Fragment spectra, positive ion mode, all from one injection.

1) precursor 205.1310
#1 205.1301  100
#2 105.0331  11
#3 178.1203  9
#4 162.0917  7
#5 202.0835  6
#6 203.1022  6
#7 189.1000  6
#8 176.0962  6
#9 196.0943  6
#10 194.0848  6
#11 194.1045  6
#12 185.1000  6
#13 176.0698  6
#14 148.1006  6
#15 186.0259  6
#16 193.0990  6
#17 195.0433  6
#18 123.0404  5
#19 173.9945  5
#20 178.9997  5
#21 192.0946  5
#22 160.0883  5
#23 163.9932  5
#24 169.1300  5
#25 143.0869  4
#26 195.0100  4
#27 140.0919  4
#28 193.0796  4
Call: Ion formula C10H18N2NaO+; adduct and structure open. This ion alone may not settle the call. Retention time: 204 s.

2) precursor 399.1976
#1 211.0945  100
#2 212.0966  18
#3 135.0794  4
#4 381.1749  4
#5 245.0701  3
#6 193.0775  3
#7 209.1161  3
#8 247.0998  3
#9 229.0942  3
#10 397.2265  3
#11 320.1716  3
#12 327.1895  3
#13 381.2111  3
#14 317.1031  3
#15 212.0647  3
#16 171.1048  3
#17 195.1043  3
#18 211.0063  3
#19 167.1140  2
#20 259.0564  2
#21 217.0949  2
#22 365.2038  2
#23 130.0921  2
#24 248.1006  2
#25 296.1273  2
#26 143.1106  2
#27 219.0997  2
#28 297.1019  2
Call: Best ion formula, uncertain: C18H32NaO8+. This ion alone may not settle the call. Confidence 0.74. Retention time: 199 s.
Assigned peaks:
211.0945 C9H16NaO4+ (loss of C9H16O4)

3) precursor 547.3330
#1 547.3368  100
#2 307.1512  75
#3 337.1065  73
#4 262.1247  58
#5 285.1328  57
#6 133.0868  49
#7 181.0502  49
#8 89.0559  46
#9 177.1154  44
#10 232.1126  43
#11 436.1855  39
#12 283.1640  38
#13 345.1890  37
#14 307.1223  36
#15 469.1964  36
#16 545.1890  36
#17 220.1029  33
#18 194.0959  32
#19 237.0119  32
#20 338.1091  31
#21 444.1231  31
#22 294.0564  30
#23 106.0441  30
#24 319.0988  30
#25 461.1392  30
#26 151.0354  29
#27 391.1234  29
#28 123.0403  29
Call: Best ion formula, uncertain: C24H51O13+. A better scan would help confirm this. Much of the strong signal is not assigned to this ion. Retention time: 183 s.

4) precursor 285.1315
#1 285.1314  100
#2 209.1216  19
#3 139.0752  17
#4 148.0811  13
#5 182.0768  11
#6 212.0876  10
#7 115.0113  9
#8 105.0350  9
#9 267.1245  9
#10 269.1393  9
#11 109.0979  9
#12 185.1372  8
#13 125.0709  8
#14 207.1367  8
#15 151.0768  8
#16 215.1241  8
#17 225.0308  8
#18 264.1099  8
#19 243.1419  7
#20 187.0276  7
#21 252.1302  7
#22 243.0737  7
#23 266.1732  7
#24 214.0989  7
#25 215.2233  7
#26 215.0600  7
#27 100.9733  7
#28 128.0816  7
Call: Best ion formula, uncertain: C12H22NaO6+. This ion alone may not settle the call. Retention time: 194 s.

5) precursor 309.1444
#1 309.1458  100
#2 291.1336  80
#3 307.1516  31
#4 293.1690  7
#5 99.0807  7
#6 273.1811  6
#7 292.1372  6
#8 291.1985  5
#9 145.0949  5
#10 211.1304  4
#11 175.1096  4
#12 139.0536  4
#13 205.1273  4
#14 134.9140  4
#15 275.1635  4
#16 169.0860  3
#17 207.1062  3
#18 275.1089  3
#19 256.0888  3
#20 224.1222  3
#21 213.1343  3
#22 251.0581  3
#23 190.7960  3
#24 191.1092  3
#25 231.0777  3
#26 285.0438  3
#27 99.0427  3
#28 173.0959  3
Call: Best ion formula, uncertain: C15H21N2O5+. A better scan would help confirm this. Confidence 0.74. Retention time: 201 s.
Assigned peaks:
309.1458 precursor
291.1336 C15H19N2O4+ (loss of H2O)
169.0860 C9H13O3+ (loss of C6H8N2O2)
139.0536 C11H7+ (loss of C4H14N2O5)
99.0807 C6H11O+

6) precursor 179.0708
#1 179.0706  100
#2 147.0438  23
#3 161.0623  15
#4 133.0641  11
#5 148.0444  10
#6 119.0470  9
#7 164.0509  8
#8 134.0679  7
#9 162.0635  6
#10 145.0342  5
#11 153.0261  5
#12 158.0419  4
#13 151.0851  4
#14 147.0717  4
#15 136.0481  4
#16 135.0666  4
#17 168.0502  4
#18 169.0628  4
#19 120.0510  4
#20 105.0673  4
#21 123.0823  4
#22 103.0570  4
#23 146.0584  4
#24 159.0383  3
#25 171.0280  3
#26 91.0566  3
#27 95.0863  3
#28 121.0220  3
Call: Ion formula C10H11O3+; adduct and structure open. Retention time: 190 s.

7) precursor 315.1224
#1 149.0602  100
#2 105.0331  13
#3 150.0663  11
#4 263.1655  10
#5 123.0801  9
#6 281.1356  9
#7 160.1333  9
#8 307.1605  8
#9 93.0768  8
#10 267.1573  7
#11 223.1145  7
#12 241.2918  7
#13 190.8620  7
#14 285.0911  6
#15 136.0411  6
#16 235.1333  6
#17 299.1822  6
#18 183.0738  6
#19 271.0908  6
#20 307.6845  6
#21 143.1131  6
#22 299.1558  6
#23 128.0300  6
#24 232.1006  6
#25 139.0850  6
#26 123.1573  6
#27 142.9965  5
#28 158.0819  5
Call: Best ion formula, uncertain: C18H19O5+. Confidence 0.57. Retention time: 193 s.
Chance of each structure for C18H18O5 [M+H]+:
Diethylene glycol dibenzoate, O=C(OCCOCCOC(=O)c1ccccc1)c1ccccc1, p=0.13
not listed, p=0.87
Assigned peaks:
149.0602 C9H9O2+ (loss of C9H10O3)
142.9965 C5H3O5+ (loss of C13H16)
123.0801 C8H11O+ (loss of C10H8O4)
105.0331 C7H5O+

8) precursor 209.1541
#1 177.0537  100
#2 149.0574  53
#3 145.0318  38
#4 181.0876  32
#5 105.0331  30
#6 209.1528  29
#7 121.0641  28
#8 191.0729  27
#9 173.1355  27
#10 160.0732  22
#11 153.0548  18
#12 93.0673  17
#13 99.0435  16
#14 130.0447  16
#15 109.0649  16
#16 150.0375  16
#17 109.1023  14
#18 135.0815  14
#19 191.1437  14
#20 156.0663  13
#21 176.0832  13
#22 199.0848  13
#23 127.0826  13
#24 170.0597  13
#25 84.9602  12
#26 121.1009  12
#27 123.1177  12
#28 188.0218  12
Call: Best ion formula, uncertain: C13H21O2+. Much of the strong signal is not assigned to this ion. Retention time: 191 s.

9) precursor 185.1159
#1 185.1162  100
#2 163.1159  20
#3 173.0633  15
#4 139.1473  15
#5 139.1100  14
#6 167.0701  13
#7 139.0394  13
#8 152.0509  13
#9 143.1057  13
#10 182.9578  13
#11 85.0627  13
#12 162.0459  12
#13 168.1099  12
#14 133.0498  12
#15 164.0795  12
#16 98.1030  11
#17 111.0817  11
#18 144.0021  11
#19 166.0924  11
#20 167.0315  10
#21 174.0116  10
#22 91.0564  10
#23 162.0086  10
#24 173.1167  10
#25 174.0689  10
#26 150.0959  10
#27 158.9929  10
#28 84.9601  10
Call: Best ion formula, uncertain: C10H17O3+. A better scan would help confirm this. Much of the strong signal is not assigned to this ion. Retention time: 187 s.

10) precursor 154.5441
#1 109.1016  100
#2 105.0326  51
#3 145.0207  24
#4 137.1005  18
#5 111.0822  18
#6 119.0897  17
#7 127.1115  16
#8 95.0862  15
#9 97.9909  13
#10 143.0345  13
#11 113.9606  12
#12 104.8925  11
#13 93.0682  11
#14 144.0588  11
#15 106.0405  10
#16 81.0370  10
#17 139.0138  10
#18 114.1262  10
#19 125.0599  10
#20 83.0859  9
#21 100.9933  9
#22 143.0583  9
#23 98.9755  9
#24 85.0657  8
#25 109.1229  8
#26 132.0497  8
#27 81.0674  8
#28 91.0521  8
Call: No annotation. Retention time: 207 s.

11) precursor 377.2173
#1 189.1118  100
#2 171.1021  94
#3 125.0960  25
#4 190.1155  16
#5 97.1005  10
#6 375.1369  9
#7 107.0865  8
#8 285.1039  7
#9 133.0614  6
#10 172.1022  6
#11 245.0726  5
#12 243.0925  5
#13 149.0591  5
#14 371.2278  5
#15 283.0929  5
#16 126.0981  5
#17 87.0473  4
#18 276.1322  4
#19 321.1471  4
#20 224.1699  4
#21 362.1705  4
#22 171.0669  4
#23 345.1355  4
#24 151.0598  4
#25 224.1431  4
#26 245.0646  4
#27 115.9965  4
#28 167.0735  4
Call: Best ion formula, uncertain: C18H33O8+. A better scan would help confirm this. Confidence 0.76. Retention time: 200 s.
Assigned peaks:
189.1118 C9H17O4+ (loss of C9H16O4)
171.1021 C9H15O3+
149.0591 C9H9O2+
125.0960 C8H13O+
107.0865 C8H11+
97.1005 C7H13+

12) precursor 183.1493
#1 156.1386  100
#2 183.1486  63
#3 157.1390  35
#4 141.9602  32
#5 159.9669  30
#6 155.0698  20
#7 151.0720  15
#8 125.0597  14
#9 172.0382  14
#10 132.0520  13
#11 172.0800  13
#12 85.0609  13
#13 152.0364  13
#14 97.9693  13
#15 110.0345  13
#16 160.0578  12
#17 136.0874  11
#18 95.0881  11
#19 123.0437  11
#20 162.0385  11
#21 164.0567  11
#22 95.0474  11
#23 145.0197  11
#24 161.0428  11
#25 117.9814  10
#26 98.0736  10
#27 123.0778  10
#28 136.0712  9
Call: Best ion formula, uncertain: C10H19N2O+. A better scan would help confirm this. Much of the strong signal is not assigned to this ion. Retention time: 206 s.

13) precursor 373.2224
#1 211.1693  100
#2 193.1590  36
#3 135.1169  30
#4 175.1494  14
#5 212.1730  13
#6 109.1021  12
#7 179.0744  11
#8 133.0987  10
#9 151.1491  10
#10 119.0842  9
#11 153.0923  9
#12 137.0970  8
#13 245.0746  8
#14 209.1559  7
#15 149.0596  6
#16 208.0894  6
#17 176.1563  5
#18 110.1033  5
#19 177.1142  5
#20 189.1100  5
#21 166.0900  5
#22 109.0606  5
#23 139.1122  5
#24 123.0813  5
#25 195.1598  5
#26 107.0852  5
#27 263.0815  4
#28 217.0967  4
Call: [M+H]+ of C19H32O7; a weak lead is CC1=C(CCC(C)OC2OC(CO)C(O)C(O)C2O)C(C)(C)CC(=O)C1 or something close to it. Likely class: Fatty Acyls. Confidence 0.53. Retention time: 197 s.
Chance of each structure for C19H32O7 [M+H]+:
CC1=C(CCC(C)OC2OC(CO)C(O)C(O)C2O)C(C)(C)CC(=O)C1, p=0.53
not listed, p=0.47
Assigned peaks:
211.1693 C13H23O2+ (loss of C6H10O5)
193.1590 C13H21O+ (loss of C6H12O6)
175.1494 C13H19+ (loss of C6H14O7)
153.0923 C9H13O2+
151.1491 C11H19+
149.0596 C9H9O2+
139.1122 C9H15O+
137.0970 C9H13O+
135.1169 C10H15+
123.0813 C8H11O+
119.0842 C9H11+
109.1021 C8H13+
107.0852 C8H11+

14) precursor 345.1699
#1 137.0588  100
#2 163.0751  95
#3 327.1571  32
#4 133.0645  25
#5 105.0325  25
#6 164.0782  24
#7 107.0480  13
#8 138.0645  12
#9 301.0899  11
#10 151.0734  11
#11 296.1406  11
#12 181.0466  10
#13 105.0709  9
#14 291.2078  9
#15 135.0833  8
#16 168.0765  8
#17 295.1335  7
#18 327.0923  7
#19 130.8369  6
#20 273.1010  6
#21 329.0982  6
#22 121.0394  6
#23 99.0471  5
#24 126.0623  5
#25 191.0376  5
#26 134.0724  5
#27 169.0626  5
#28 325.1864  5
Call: C20H25O5+; most likely C20H24O5 as [M+H]+. No structure assigned. Confidence 0.81. Retention time: 188 s.
Chance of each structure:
Secoisolariciresinol, COc1cc(CC(CO)C(CO)Cc2ccc(O)c(OC)c2)ccc1O as [M+H-H2O]+, p=0.11
3,4-Divanillyltetrahydrofuran, COc1cc(CC2COCC2Cc2ccc(O)c(OC)c2)ccc1O as [M+H]+, p=0.05
not listed, p=0.84
Assigned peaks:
327.1571 C20H23O4+ (loss of H2O)
295.1335 C19H19O3+ (loss of CH6O2)
163.0751 C10H11O2+ (loss of C10H14O3)
137.0588 C8H9O2+
133.0645 C9H9O+
107.0480 C7H7O+
105.0709 C8H9+
105.0325 C7H5O+

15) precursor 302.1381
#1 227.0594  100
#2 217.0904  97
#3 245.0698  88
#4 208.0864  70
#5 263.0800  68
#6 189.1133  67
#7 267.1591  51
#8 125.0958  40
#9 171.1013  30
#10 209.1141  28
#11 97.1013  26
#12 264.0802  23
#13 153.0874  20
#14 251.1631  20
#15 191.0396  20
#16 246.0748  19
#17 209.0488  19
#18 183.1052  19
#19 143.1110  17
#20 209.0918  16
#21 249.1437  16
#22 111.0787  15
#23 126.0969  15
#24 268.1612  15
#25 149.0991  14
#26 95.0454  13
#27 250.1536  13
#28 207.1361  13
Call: Tentative formulas, best first: C17H20NO4+ (51% of fragment height). Top candidate: [M+H]+ of C17H19NO4. Under C17H20NO4+: main product ions: 171.1013 C9H15O3+, 125.0958 C8H13O+, 97.1013 C7H13+. Retention time: 196 s.

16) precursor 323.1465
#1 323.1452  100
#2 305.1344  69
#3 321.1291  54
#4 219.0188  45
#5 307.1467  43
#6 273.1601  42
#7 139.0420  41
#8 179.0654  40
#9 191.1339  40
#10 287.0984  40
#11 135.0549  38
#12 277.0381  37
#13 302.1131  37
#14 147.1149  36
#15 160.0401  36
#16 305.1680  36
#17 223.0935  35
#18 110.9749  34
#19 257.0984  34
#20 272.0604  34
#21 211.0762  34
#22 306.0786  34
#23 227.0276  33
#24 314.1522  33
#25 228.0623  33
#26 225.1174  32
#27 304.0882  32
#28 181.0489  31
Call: Best ion formula, uncertain: C15H24NaO6+. The call may need more than this one scan. Much of the strong signal is not assigned to this ion. Retention time: 181 s.

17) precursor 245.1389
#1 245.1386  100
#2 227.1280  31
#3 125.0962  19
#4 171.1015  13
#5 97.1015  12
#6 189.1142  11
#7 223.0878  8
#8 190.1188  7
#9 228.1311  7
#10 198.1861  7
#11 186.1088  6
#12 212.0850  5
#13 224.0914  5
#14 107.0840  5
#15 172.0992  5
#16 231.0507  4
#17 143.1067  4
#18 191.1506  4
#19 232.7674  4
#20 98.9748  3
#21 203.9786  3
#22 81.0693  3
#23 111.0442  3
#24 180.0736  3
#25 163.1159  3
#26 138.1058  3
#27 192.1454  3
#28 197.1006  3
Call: Best ion formula, uncertain: C12H21O5+. Confidence 0.85. Retention time: 192 s.
Assigned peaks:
245.1386 precursor
227.1280 C12H19O4+ (loss of H2O)
171.1015 C9H15O3+ (loss of C3H6O2)
143.1067 C8H15O2+ (loss of C4H6O3)
125.0962 C8H13O+ (loss of C4H8O4)
111.0442 C6H7O2+ (loss of C6H14O3)
97.1015 C7H13+ (loss of C5H8O5)
81.0693 C6H9+ (loss of C6H12O5)

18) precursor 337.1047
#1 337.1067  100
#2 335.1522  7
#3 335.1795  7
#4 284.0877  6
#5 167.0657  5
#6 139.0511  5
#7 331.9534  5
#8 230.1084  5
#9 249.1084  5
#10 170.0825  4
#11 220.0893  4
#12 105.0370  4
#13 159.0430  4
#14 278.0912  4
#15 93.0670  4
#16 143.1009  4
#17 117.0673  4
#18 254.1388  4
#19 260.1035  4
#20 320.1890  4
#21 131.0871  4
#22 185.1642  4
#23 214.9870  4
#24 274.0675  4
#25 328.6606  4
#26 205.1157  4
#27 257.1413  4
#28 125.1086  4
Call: Best ion formula, uncertain: C18H18NaO5+. This ion alone may not settle the call. Retention time: 185 s.

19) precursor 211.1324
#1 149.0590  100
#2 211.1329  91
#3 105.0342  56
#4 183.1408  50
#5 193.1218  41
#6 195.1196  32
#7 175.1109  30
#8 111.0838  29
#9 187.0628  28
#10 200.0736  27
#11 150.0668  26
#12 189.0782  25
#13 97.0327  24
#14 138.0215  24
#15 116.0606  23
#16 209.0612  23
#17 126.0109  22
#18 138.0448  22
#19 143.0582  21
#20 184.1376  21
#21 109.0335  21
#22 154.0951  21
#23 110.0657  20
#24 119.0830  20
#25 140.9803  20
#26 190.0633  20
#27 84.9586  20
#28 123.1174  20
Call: Best ion formula, uncertain: C12H19O3+. Much of the strong signal is not assigned to this ion. Retention time: 182 s.

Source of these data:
Species: Homo sapiens
Acquired on: maXis (Bruker Daltonics maXis series)
Preparation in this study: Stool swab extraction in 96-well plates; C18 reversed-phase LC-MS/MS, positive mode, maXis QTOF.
Material: human stool
Title: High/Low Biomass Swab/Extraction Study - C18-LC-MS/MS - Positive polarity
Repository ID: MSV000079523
